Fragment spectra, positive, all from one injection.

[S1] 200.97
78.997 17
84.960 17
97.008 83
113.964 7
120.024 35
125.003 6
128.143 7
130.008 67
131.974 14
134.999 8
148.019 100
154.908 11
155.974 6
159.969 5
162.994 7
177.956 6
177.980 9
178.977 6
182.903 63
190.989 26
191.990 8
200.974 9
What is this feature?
Probably not a sample metabolite as such: calcium adduct ion, CaC6H4NO3Na+. Estimated probability 0.53. It comes off at 34 s.

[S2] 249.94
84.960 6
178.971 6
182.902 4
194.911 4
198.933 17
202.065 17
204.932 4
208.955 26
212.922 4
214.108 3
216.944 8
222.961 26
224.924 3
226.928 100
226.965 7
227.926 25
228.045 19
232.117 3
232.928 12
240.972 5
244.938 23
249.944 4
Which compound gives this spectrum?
Reads as inorganic or metal-containing ion. Estimated probability 0.80. It comes off at 35 s.

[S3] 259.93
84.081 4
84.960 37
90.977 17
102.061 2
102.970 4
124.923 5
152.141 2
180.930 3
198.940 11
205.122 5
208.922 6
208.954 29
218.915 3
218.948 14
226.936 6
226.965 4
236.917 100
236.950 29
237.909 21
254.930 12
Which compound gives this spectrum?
Reads as inorganic or metal-containing ion. Estimated probability 0.80. It comes off at 36 s.

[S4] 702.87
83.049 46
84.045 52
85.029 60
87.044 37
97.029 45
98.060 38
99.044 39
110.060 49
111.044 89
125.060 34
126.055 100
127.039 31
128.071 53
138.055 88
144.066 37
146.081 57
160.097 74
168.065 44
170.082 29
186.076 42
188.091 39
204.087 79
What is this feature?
Small ions: 146.081 C6H12NO3+, 144.066 C6H10NO3+, 87.044 C4H7O2+, 85.029 C4H5O2+, 84.045 C4H6NO+. Often a marker: 84.045 (glutamate or glutamine fragment); isomers are possible. Formula: undetermined. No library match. It comes off at 38 s.

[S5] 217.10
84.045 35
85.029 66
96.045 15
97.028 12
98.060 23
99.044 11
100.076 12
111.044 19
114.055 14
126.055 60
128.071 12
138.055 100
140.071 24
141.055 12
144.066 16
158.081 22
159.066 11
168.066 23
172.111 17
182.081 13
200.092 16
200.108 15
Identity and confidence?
Small ions: 114.055 C5H8NO2+, 85.029 C4H5O2+, 84.045 C4H6NO+. Often a marker: 84.045 (glutamate or glutamine fragment); isomers are possible. Formula: undetermined. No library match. It comes off at 38 s.

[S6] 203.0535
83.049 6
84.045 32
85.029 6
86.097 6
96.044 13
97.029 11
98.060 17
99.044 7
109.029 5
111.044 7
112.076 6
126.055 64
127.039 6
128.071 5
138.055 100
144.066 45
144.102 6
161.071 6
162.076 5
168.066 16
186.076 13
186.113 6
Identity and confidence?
Small ions: 85.029 C4H5O2+, 84.045 C4H6NO+. Often a marker: 84.045 (glutamate or glutamine fragment); isomers are possible. Formula: undetermined. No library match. It comes off at 39 s.

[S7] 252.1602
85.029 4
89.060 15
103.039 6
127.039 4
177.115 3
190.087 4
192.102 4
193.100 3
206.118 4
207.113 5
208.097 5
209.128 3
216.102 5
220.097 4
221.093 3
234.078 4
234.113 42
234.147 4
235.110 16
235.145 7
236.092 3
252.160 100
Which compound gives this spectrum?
Small ions: 103.039 C4H7O3+, 89.060 C4H9O2+, 85.029 C4H5O2+. Often a marker: 89.060 (polyethylene glycol unit); isomers are possible. Formula: undetermined. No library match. It comes off at 40 s.

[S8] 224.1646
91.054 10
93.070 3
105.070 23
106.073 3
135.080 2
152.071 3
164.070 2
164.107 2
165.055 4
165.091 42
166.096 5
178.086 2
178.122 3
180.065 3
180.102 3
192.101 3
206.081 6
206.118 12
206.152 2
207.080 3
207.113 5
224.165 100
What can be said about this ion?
Small ions: 105.070 C8H9+, 93.070 C7H9+, 91.054 C7H7+. Often a marker: 91.054 (benzyl or tropylium); isomers are possible. Formula: undetermined. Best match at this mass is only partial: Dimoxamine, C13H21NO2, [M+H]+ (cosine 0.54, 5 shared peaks). It comes off at 40 s.

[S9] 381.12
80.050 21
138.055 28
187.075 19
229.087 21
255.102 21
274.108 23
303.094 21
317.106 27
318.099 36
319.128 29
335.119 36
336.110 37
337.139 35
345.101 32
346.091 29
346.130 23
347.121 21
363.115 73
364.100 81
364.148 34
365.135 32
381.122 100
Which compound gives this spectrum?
Small ions: 80.050 C5H6N+. Formula: undetermined. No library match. It comes off at 42 s.

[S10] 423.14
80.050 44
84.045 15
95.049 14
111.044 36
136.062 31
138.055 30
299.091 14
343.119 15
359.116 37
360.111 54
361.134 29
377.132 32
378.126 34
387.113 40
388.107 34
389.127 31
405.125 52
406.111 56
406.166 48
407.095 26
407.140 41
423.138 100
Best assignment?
Small ions: 84.045 C4H6NO+, 80.050 C5H6N+. Often a marker: 84.045 (glutamate or glutamine fragment); isomers are possible. Formula: undetermined. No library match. It comes off at 43 s.

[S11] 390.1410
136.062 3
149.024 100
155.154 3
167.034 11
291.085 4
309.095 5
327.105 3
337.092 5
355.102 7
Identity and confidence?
Formula: undetermined. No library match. It comes off at 44 s.

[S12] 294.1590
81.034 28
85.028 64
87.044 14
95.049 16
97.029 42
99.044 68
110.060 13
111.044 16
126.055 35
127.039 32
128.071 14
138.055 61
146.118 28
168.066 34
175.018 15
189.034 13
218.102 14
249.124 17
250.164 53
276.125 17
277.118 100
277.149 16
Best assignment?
Small ions: 87.044 C4H7O2+, 85.028 C4H5O2+. Formula: undetermined. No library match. It comes off at 48 s.

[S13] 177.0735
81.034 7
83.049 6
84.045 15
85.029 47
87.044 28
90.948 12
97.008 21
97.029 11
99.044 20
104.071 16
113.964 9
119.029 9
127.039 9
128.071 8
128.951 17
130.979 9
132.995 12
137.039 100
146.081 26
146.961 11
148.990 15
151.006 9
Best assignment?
Small ions: 104.071 C4H10NO2+, 84.045 C4H6NO+. Often a marker: 84.045 (glutamate or glutamine fragment); isomers are possible. Formula: undetermined. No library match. It comes off at 52 s.

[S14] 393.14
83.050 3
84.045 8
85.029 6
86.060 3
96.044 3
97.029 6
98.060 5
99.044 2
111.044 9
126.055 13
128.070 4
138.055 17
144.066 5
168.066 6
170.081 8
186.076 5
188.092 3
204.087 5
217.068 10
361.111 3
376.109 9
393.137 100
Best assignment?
Small ions: 144.066 C6H10NO3+, 86.060 C4H8NO+, 85.029 C4H5O2+, 84.045 C4H6NO+. Often a marker: 84.045 (glutamate or glutamine fragment); isomers are possible. Formula: undetermined. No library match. It comes off at 52 s.

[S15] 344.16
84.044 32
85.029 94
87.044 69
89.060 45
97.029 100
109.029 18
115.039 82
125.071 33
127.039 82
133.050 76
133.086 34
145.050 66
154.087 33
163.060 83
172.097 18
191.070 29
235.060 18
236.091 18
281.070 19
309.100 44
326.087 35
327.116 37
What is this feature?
Small ions: 115.039 C5H7O3+, 89.060 C4H9O2+, 87.044 C4H7O2+, 85.029 C4H5O2+, 84.044 C4H6NO+. Often a marker: 89.060 (polyethylene glycol unit), 84.044 (glutamate or glutamine fragment); isomers are possible. Formula: undetermined. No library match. It comes off at 54 s.

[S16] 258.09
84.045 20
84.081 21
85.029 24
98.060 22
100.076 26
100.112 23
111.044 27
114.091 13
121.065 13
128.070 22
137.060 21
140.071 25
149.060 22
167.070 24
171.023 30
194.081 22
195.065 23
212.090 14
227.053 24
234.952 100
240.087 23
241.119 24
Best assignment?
Small ions: 100.112 C6H14N+, 85.029 C4H5O2+, 84.081 C5H10N+, 84.045 C4H6NO+. Often a marker: 84.081 (lysine or pipecolate immonium), 84.045 (glutamate or glutamine fragment); isomers are possible. Formula: undetermined. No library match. It comes off at 55 s.

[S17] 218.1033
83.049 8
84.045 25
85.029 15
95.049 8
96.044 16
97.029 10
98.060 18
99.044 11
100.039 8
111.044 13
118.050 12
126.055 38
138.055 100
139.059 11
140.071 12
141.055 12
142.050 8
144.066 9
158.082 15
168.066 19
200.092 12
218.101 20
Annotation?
Small ions: 118.050 C4H8NO3+, 100.039 C4H6NO2+, 85.029 C4H5O2+, 84.045 C4H6NO+. Often a marker: 84.045 (glutamate or glutamine fragment); isomers are possible. Formula: undetermined. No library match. It comes off at 56 s.

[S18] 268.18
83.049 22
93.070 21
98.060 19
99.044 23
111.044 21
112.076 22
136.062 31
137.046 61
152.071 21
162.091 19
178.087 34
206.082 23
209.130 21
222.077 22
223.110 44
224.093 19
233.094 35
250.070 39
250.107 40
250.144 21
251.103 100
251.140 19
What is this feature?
Small ions: 93.070 C7H9+. Formula: undetermined. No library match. It comes off at 58 s.

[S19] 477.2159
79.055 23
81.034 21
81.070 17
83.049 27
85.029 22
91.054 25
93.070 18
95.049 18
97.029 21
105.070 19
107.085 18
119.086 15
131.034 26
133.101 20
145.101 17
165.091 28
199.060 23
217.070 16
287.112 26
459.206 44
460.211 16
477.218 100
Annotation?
Small ions: 145.101 C11H13+, 119.086 C9H11+, 107.085 C8H11+, 105.070 C8H9+, 93.070 C7H9+, 91.054 C7H7+, 85.029 C4H5O2+, 81.070 C6H9+, 79.055 C6H7+. Often a marker: 91.054 (benzyl or tropylium); isomers are possible. Formula: undetermined. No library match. It comes off at 59 s.

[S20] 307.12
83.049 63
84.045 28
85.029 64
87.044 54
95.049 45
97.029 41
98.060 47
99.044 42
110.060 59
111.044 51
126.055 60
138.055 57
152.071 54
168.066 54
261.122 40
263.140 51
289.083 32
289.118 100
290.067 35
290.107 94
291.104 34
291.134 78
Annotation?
Small ions: 87.044 C4H7O2+, 85.029 C4H5O2+, 84.045 C4H6NO+. Often a marker: 84.045 (glutamate or glutamine fragment); isomers are possible. Formula: undetermined. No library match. It comes off at 60 s.

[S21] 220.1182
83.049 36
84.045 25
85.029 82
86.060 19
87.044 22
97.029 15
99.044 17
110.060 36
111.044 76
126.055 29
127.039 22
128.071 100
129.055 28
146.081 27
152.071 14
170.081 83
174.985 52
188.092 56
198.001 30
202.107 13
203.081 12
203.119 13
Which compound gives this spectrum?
Small ions: 146.081 C6H12NO3+, 87.044 C4H7O2+, 86.060 C4H8NO+, 85.029 C4H5O2+, 84.045 C4H6NO+. Often a marker: 84.045 (glutamate or glutamine fragment); isomers are possible. Formula: undetermined. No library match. It comes off at 61 s.

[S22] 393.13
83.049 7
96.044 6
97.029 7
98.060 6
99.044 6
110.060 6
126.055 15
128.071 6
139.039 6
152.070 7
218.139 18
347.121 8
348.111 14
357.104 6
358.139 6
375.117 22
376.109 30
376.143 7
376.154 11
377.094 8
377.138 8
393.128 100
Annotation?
Formula: undetermined. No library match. It comes off at 62 s.

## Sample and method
Source given for the study: environmental samples
Instrument: Q Exactive
Preparation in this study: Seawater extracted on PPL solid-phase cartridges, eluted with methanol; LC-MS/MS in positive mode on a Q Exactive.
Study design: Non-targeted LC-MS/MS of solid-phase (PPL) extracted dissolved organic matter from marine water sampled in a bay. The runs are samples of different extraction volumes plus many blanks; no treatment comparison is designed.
Material: seawater dissolved organic matter
Extract: PPL solid-phase extraction
Method: positive mode
Data set: Marine DOM Hawaii K-Bay Survey
Keywords: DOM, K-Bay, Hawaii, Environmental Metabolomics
